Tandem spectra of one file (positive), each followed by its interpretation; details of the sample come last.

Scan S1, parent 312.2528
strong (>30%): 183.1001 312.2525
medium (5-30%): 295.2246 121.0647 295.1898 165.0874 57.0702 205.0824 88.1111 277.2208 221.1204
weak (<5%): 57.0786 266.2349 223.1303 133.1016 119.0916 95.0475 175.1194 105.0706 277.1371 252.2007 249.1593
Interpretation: Tentative composition C18H34NO3+. Elutes at 1.3 min.

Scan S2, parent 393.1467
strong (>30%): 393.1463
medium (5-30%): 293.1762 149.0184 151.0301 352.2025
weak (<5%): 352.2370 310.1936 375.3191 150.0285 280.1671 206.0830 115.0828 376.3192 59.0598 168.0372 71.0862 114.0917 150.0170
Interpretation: Fragments with one fitting formula: 114.0917 C6H12NO+, 71.0862 C5H11+, 59.0598 C2H7N2+. Elutes at 1.7 min.

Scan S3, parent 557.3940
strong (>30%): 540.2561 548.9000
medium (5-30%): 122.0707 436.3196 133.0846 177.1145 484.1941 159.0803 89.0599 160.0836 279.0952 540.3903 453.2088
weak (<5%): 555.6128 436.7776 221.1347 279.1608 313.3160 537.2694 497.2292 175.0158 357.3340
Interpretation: Fragments with one fitting formula: 122.0707 C6H8N3+, 89.0599 C4H9O2+. Elutes at 2.8 min.

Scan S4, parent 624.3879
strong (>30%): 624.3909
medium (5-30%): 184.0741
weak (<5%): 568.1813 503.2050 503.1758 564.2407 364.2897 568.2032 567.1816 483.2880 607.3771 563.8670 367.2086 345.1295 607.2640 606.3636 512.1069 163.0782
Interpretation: Ion C30H59NO10P+, likely [M+H]+ of C30H58NO10P; structure open. Elutes at 1.2 min.
Annotated peaks: 624.3909 C30H59NO10P+ (precursor); 345.1295 C12H26O9P+; 184.0741 C5H15NO4P+

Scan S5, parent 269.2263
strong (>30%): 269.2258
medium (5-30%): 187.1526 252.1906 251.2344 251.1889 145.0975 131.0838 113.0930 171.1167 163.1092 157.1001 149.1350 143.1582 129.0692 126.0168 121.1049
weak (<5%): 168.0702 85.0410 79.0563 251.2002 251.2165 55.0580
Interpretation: Tentative composition C20H29+. The call may need more than this one scan. Elutes at 2.2 min.

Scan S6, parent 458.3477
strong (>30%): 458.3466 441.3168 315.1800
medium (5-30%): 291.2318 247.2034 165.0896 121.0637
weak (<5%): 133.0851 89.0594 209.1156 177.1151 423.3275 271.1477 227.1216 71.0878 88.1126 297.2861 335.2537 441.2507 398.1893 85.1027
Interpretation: Tentative composition C25H48NO6+. The call may need more than this one scan. Elutes at 1.5 min.

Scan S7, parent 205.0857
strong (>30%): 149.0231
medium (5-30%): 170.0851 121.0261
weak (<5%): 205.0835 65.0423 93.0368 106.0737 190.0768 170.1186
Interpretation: Tentative composition C12H13O3+. The call may need more than this one scan. Elutes at 2.5 min.
Chance of each structure for C12H14O4 [M+H-H2O]+: Monobutyl phthalate, CCCCOC(=O)c1ccccc1C(=O)O: 0.44; something else: 0.56
Annotated peaks: 205.0835 C12H13O3+ (precursor); 149.0231 C8H5O3+

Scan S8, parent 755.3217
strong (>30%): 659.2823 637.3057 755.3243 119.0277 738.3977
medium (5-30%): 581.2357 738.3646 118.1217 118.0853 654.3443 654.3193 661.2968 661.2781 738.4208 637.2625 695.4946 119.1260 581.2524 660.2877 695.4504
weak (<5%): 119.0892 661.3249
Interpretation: Fragments with one fitting formula: 118.1217 C6H16NO+, 118.0853 C5H12NO2+. Elutes at 2.6 min.

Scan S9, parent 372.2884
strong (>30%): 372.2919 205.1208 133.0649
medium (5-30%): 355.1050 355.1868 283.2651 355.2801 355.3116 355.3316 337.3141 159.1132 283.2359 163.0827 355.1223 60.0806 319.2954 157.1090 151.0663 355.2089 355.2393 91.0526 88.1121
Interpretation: Fragments with one fitting formula: 88.1121 C5H14N+, 60.0806 C3H10N+. Elutes at 1.9 min.

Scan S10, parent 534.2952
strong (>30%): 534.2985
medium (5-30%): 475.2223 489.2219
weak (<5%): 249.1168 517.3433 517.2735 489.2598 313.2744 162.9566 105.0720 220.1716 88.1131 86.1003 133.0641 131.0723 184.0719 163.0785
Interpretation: Tentative composition C24H50KNO7P+. This scan alone may not settle the call. Elutes at 1.5 min.
Annotated peaks: 534.2985 C24H50KNO7P+ (precursor); 475.2223 C21H41KO7P+; 313.2744 C19H37O3+; 133.0641 C9H9O+

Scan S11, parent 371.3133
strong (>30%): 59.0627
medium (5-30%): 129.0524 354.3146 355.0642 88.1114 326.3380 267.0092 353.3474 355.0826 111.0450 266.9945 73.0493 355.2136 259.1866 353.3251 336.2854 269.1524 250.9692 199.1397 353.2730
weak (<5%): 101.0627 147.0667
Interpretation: Tentative composition C22H43O4+. This scan alone may not settle the call. Elutes at 2.9 min.

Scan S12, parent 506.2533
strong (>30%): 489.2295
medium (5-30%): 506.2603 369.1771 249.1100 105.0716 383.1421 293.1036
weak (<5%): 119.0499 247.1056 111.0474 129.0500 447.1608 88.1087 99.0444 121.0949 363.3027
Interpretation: Not annotated. Elutes at 1.5 min.

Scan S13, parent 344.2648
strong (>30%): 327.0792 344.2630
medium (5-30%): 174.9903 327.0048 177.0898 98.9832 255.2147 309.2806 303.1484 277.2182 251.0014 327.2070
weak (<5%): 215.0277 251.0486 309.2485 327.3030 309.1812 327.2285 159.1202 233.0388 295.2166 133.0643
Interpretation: Tentative composition C19H38NO2S+. Some main peaks are unassigned, so the spectrum may be mixed. Elutes at 1.4 min.

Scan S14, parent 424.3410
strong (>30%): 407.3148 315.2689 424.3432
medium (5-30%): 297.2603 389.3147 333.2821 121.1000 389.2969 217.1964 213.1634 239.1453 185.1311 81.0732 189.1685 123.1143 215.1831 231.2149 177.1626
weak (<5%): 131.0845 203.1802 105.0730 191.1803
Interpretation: Mass differences fit NH3 to 407.3148. Formula candidates: C25H46NO4+ (score 0.90, explains 41%). Under C25H46NO4+: main product ions: 407.3148 C25H43O4+, 315.2689 C22H35O+, 213.1634 C16H21+, 203.1802 C15H23+, 177.1626 C13H21+, 131.0845 C10H11+. Elutes at 2.9 min.

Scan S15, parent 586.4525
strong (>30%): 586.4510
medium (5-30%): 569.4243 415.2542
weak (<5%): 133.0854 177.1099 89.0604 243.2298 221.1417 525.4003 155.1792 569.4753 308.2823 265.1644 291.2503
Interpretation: Tentatively CCCCCCCCCCCOCCOCCOCCOCCOCCOCCOCCOCCOCCO or a related isomer (C29H60O10, [M+NH4]+). Elutes at 1.3 min.
Chance of each structure for C29H60O10 [M+NH4]+: CCCCCCCCCCCOCCOCCOCCOCCOCCOCCOCCOCCOCCO: 0.24; CCCCCCCCCC(C)OCCOCCOCCOCCOCCOCCOCCOCCOCCO (in silico): 0.05; something else: 0.71
Annotated peaks: 586.4510 C29H64NO10+ (precursor); 569.4243 C29H61O10+; 525.4003 C27H57O9+; 415.2542 C18H39O10+; 265.1644 C12H25O6+; 155.1792 C11H23+; 133.0854 C6H13O3+; 89.0604 C4H9O2+

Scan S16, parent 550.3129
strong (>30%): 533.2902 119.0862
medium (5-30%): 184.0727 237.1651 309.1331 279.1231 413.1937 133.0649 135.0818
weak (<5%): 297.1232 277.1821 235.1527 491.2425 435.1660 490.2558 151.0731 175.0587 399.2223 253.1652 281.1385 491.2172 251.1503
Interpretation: Fragments with one fitting formula: 119.0862 C9H11+. Elutes at 1.7 min.

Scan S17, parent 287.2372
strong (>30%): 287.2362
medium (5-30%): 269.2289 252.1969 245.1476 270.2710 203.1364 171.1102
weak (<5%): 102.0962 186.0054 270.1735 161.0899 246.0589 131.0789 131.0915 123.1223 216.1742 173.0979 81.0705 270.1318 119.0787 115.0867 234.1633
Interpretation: Tentative composition C20H31O+. This scan alone may not settle the call. Elutes at 2.3 min.

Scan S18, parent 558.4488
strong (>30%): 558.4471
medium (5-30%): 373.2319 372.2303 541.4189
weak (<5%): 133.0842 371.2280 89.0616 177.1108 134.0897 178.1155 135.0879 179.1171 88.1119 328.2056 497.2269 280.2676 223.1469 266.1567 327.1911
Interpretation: Tentative composition C28H62NO9+. The selected precursor is its M+2 isotope peak. Elutes at 1.7 min.

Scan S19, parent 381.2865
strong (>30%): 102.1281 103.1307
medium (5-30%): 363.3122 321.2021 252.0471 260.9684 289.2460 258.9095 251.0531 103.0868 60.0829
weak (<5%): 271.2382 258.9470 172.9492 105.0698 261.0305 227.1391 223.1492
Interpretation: Fragments with one fitting formula: 103.0868 C4H11N2O+, 102.1281 C6H16N+. Elutes at 3.0 min.

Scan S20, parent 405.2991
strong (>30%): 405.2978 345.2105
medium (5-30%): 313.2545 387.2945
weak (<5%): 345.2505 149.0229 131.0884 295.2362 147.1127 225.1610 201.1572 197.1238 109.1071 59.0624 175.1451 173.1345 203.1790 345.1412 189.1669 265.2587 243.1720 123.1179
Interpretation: Tentative composition C25H41O4+. Elutes at 2.3 min.

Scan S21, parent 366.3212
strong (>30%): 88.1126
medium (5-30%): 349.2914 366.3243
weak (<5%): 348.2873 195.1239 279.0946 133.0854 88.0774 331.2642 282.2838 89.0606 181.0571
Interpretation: Tentative composition C19H44NO5+. Elutes at 1.6 min.

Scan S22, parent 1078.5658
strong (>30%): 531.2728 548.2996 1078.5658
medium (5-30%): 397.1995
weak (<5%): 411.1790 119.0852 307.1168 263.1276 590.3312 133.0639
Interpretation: Tentative composition C66H80NO12+. This ion alone may not settle the call. Some main peaks are unassigned, so the spectrum may be mixed. Elutes at 2.2 min.

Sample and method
Source: Homo sapiens
Sample: dose: 200 µM oleate for 24 h; genotype: PNPLA3 I148M variant overexpression; medium: delipidated serum DMEM; strain: HuH-7_Lok; treatment: BSA-oleate; material: HuH-7_Lok liver cell line cells
Study: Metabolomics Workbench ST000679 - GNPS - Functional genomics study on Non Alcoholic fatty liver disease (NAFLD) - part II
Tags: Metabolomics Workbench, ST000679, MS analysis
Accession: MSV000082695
